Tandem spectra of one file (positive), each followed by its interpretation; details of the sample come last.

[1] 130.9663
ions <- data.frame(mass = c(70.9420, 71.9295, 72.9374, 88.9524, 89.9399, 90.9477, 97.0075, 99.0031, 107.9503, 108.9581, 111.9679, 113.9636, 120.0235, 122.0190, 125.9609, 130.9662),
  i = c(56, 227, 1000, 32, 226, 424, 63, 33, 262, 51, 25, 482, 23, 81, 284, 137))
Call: Likely inorganic or metal-containing ion. Retention 0.1 min.

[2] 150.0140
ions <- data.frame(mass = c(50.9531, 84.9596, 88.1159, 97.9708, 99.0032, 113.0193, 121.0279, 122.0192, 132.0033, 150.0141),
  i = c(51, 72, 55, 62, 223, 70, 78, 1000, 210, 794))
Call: Likely inorganic or metal-containing ion. A better scan would help confirm this. Retention 0.3 min.

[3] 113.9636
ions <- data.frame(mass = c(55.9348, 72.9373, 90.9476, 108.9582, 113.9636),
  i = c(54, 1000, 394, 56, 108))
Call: Likely iron adduct ion: FeC2H4NO+. Retention 0.3 min.

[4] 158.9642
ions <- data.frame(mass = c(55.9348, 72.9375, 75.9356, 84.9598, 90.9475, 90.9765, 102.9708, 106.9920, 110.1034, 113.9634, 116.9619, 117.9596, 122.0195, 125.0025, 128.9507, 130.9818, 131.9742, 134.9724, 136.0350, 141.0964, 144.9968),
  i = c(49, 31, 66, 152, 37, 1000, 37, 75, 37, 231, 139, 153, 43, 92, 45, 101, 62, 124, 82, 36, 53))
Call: Likely inorganic or metal-containing ion. Retention 0.3 min.

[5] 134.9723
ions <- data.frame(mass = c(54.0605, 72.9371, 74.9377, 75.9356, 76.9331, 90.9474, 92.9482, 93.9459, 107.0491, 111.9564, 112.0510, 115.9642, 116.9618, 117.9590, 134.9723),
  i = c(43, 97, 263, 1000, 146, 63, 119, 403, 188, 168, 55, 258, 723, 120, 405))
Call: Likely inorganic or metal-containing ion. Retention 0.3 min.

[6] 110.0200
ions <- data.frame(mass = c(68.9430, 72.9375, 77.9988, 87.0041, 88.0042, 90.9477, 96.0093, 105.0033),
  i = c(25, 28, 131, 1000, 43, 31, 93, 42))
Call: Likely magnesium adduct ion: MgC2H4N3O+. Retention 0.1 min.

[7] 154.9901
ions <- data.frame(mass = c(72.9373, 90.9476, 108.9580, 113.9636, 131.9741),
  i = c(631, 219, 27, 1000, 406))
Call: Likely inorganic or metal-containing ion. Retention 0.1 min.

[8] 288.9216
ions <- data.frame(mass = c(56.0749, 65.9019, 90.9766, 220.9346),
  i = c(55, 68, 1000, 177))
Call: Likely inorganic or metal-containing ion. Retention 0.1 min.

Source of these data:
Acquired on: Q Exactive
Run details: run type: blank
Study: Bacterial inhibitory zone exp 20190118
